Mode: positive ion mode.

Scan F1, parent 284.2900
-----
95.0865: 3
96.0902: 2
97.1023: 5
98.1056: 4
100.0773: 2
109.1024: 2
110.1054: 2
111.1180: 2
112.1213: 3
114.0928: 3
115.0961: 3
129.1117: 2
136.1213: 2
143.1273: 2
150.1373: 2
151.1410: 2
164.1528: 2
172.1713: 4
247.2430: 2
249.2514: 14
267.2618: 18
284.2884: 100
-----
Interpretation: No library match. No confident formula. Losses from the precursor: H2O + NH3 to 249.2514. Elutes at 1906 s.

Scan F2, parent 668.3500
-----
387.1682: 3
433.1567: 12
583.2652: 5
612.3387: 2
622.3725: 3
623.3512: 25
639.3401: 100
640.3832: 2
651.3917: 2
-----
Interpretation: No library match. Candidate ion formulas, none certain: C37H50NO10+ 0.12. Elutes at 1734 s.

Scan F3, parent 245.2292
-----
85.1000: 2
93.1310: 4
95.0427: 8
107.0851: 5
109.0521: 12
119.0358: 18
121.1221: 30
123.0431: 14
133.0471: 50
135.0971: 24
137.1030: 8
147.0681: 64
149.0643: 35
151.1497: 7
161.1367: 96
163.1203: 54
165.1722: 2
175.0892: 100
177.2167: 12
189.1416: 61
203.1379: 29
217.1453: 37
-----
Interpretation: Best ion formula, uncertain: C18H29+. A better scan would help confirm this. Some main peaks are unassigned, so the spectrum may be mixed. Elutes at 1786 s.

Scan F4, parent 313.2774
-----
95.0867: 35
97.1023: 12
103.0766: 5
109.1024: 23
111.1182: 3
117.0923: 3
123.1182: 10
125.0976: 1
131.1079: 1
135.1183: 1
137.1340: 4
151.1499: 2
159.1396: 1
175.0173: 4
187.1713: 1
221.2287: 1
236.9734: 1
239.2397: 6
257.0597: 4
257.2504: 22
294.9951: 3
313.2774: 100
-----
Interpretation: Likely the lipid MG 16:0 (C19H38O4, [M+H-H2O]+). (p = 0.73). Elutes at 1896 s.

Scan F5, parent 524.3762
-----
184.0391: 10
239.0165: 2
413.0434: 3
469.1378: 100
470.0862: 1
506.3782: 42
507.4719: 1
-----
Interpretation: Best ion formula, uncertain: C26H55NO7P+. Some main peaks are unassigned, so the spectrum may be mixed. Elutes at 1909 s.

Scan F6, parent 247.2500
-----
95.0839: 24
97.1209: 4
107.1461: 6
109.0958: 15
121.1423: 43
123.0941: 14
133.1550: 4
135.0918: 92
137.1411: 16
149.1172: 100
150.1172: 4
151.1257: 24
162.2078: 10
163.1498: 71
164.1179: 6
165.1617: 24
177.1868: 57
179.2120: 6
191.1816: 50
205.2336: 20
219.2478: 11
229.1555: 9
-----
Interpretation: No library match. No confident formula. Elutes at 1748 s.

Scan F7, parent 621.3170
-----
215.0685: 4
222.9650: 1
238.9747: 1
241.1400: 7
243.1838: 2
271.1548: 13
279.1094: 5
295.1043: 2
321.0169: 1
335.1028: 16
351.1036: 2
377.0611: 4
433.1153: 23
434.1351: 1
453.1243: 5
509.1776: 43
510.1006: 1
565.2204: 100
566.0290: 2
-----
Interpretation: Composition C33H51O7P2+; not identified further. A better scan would help confirm this. Some main peaks are unassigned, so the spectrum may be mixed. Elutes at 1706 s.

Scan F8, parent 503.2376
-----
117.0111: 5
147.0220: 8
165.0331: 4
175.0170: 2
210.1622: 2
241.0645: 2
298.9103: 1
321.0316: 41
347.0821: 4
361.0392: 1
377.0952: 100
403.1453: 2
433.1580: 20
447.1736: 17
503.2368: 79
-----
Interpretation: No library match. Candidate ion formulas, none certain: C24H41O7P2+ 0.10. Losses from the precursor: C4H8 to 447.1736. Elutes at 1782 s.

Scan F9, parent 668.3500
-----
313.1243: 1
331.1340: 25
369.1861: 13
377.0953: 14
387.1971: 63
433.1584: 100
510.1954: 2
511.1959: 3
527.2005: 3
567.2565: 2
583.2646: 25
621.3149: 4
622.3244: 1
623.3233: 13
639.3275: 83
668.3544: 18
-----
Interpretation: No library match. Candidate ion formulas, none certain: C37H50NO10+ 0.09. Elutes at 1732 s.

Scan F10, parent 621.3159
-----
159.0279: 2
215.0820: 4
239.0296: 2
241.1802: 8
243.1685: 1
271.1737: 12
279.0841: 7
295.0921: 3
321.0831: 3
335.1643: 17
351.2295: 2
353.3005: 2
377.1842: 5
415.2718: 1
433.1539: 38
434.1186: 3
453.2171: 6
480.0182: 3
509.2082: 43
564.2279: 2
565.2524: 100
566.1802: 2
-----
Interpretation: Ion C33H51O7P2+, likely [M+H]+ of C33H50O7P2; structure open. Likely class: Benzene and substituted derivatives. A better scan would help confirm this. (p = 0.89). Elutes at 1964 s.
Chance of each structure for C33H50O7P2 [M+H]+: CC(C)(C)c1ccc(OP2OCC3(CO2)COP(=O)(Oc2ccc(C(C)(C)C)cc2C(C)(C)C)OC3)c(C(C)(C)C)c1: 29%; CC(C)(C)c1ccc(OP2(=O)OCC3(CO2)COP(=O)(c2ccc(C(C)(C)C)cc2C(C)(C)C)OC3)c(C(C)(C)C)c1 (in silico): 3%; not listed: 68%

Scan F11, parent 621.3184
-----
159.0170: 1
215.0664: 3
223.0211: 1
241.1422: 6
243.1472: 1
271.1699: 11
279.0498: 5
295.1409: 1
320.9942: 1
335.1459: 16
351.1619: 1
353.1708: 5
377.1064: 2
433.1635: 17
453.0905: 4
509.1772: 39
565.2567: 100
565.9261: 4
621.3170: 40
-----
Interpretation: Ion C33H51O7P2+, likely [M+H]+ of C33H50O7P2; structure open. Likely class: Benzene and substituted derivatives. A better scan would help confirm this. (p = 0.89). Elutes at 1903 s.
Chance of each structure for C33H50O7P2 [M+H]+: CC(C)(C)c1ccc(OP2OCC3(CO2)COP(=O)(Oc2ccc(C(C)(C)C)cc2C(C)(C)C)OC3)c(C(C)(C)C)c1: 29%; CC(C)(C)c1ccc(OP2(=O)OCC3(CO2)COP(=O)(c2ccc(C(C)(C)C)cc2C(C)(C)C)OC3)c(C(C)(C)C)c1 (in silico): 3%; not listed: 68%

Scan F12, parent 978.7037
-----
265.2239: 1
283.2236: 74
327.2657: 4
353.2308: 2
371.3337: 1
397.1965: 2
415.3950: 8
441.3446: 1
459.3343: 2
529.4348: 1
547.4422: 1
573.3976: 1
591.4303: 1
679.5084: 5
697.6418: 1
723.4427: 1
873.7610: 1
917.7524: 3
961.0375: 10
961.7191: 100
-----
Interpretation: Best ion formula, uncertain: C59H97NO8P+. Some main peaks are unassigned, so the spectrum may be mixed. Elutes at 1774 s.

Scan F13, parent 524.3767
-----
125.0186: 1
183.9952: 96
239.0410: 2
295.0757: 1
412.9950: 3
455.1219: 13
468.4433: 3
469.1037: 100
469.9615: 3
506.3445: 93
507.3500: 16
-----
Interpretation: Composition C26H55NO7P+; not identified further. A better scan would help confirm this. Elutes at 1782 s.

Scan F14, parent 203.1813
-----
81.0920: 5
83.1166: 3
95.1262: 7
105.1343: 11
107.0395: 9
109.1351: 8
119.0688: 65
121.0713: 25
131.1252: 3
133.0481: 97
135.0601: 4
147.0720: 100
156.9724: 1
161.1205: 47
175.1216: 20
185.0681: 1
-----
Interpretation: Composition C15H23+; not identified further. A better scan would help confirm this. Some main peaks are unassigned, so the spectrum may be mixed. Elutes at 1700 s.

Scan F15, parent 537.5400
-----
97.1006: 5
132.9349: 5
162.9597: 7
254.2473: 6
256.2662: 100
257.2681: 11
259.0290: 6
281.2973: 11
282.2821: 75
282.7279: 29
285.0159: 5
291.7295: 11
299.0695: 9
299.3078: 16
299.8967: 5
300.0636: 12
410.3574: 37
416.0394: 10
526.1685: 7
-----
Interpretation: [M+H]+ of C34H68N2O2; a weak lead is N-[1-(hexadecanoylamino)ethyl]hexadecanamide, CCCCCCCCCCCCCCCC(=O)NC(C)NC(=O)CCCCCCCCCCCCCCC or something close to it. (p = 0.51). Elutes at 1830 s.
Chance of each structure for C34H68N2O2 [M+H]+: N-[1-(hexadecanoylamino)ethyl]hexadecanamide, CCCCCCCCCCCCCCCC(=O)NC(C)NC(=O)CCCCCCCCCCCCCCC: 23%; N-[2-(hexadecanoylamino)ethyl]hexadecanamide, CCCCCCCCCCCCCCCC(=O)NCCNC(=O)CCCCCCCCCCCCCCC: 4%; not listed: 73%

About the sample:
Organism or sample type: Mus musculus
MS platform: LTQ Orbitrap Velos
Preparation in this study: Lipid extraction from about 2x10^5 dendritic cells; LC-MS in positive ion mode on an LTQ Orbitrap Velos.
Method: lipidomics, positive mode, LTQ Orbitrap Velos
Time: 12 h
Treatment: West Nile virus wild type (WNV-NY)
Material: dendritic cells
Dataset: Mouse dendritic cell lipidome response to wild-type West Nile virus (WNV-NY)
